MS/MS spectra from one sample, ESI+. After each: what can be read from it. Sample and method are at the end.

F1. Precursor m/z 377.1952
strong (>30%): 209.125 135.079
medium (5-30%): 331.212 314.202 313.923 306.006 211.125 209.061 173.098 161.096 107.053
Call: [M+H]+ of C21H28O6; best candidate, uncertain: Bisphenol A bis(2,3-dihydroxypropyl) ether, CC(C)(c1ccc(OCC(O)CO)cc1)c1ccc(OCC(O)CO)cc1. Some main peaks are unassigned, so the spectrum may be mixed. Observed at 4.0 min.

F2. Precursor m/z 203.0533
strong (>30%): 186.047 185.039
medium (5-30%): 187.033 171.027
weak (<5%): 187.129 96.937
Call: Composition C12H11OS+; not identified further. This scan alone may not settle the call. Observed at 4.1 min.

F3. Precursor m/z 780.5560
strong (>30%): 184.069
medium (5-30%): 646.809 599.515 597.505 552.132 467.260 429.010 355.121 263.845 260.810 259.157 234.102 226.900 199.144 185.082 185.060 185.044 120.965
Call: Ion formula probably C42H80NNaO8P+. Another ion of the same compound would help confirm this. Observed at 7.1 min.

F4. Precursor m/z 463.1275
strong (>30%): 299.063 281.055 225.043 223.065
medium (5-30%): 355.063 324.982 311.191 285.003 282.055 266.996 266.975 265.095 227.040 227.019 226.061 226.041 224.064 207.036
Call: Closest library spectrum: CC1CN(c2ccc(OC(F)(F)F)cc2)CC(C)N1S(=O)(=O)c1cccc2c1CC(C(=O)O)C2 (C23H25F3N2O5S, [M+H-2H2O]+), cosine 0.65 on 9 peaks; too weak to name it. Observed at 7.2 min.

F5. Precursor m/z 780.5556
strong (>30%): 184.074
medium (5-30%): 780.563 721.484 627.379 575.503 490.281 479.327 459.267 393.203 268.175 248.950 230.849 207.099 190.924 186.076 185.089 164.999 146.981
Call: Likely the lipid PC 36:5 (C44H78NO8P, [M+H]+). Observed at 7.4 min.
Peak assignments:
m/z 721.484 C41H70O8P+ loss of C3H9N
m/z 575.503 C37H67O4+
m/z 479.327 C28H48O4P+
m/z 186.076 C8H12NO4+

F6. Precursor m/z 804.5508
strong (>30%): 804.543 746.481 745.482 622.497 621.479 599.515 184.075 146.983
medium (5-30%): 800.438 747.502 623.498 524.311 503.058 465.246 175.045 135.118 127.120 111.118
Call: Neutral losses: C3H9N to 745.482. By mass alone: 135.118 C10H15+, 111.118 C8H15+. Observed at 8.1 min.

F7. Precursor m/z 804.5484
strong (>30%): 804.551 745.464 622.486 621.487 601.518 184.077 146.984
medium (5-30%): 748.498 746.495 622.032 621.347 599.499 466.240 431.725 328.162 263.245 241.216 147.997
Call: Ion formula probably C46H79NO8P+. Observed at 8.1 min.
Peak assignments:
m/z 804.551 precursor
m/z 601.518 C39H69O4+
m/z 241.216 C15H29O2+
m/z 184.077 C12H10NO+
m/z 146.984 C4H4O4P+

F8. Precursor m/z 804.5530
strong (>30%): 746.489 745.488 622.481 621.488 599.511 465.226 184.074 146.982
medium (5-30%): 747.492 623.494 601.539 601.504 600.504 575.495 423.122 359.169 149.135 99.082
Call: C44H80NNaO8P+; most likely C44H80NO8P as [M+Na]+. No structure assigned. Class: Glycerophospholipids. Observed at 8.1 min.
Peak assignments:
m/z 747.492 C41H73NaO8P+ loss of C3H7N
m/z 146.982 C2H5NaO4P+

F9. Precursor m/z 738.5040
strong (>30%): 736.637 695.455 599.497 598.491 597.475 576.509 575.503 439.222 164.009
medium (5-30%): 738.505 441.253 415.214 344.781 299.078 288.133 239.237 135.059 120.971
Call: Likely the lipid PE 34:2 (C39H74NO8P, [M+Na]+). Observed at 8.1 min.
Peak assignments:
m/z 738.505 precursor
m/z 439.222 C21H37NaO6P+
m/z 288.133 C11H24NNaO4P+
m/z 239.237 C16H31O+

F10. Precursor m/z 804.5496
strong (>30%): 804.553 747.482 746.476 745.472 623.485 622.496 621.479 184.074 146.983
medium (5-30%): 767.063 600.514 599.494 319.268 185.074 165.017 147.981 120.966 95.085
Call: A weak lead: PC 36:4, C44H80NO8P, [M+Na]+. Observed at 8.2 min.
Peak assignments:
m/z 804.553 precursor
m/z 745.472 C41H71NaO8P+ loss of C3H9N
m/z 165.017 C8H5O4+
m/z 147.981 C3H3NO4P+
m/z 146.983 C4H4O4P+
m/z 95.085 C7H11+

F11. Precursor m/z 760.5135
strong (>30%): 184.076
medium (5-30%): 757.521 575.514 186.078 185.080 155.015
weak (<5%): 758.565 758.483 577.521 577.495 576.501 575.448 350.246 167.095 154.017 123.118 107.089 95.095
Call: C40H75NO10P+; most likely C40H74NO10P as [M+H]+. No structure assigned. Observed at 8.5 min.
Peak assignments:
m/z 576.501 C36H66NO4+ loss of C4H9O6P
m/z 575.514 C34H72O4P+ loss of C6H3NO6
m/z 184.076 C12H10NO+

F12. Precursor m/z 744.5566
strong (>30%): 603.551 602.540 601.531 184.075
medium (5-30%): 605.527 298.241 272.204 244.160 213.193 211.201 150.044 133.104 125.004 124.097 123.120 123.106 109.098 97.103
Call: Ion formula probably C41H79NO8P+. Observed at 8.6 min.
Peak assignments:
m/z 605.527 C35H74O5P+ loss of C6H5NO3
m/z 601.531 C36H74O4P+ loss of C5H5NO4

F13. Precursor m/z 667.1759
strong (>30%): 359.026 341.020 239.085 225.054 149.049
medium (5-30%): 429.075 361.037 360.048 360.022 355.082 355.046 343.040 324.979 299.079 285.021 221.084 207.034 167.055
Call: Likely siloxane background ion. This scan alone may not settle the call. Observed at 8.7 min.

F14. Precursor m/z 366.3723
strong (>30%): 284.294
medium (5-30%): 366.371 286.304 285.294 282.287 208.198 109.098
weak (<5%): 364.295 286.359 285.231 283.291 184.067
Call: Likely N-cyclohexyloctadecanamide, CCCCCCCCCCCCCCCCCC(=O)NC1CCCCC1 or a close isomer (C24H47NO, [M+H]+). This scan alone may not settle the call. Observed at 8.8 min.
Peak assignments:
m/z 366.371 precursor
m/z 284.294 C18H38NO+ loss of C6H10
Ranked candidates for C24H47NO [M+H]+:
N-cyclohexyloctadecanamide, CCCCCCCCCCCCCCCCCC(=O)NC1CCCCC1 0.73
other 0.27

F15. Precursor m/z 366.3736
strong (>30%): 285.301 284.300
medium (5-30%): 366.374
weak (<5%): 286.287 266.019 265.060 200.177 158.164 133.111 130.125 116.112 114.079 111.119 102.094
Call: Composition C24H48NO+; not identified further. This scan alone may not settle the call. Some main peaks are unassigned, so the spectrum may be mixed. Observed at 8.8 min.

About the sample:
Mass spectrometer: maXis
Method: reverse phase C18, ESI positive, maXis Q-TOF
Run type: blank
Title: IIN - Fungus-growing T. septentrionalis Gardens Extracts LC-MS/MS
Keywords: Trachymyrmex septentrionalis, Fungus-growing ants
